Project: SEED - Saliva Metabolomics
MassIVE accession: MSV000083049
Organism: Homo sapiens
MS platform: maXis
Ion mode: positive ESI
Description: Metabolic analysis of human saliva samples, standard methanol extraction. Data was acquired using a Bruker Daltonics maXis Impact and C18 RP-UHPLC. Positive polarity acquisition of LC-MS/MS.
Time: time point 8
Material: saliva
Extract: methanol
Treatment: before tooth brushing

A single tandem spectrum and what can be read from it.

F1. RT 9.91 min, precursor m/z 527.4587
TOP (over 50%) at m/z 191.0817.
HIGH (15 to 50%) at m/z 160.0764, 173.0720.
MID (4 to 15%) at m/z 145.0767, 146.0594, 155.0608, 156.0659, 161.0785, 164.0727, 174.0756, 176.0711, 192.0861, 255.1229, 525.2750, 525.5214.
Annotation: By mass alone: 156.0659 C7H10NO3+. Candidate ion formulas, none certain: C34H59N2O2+ (58% of fragment height).
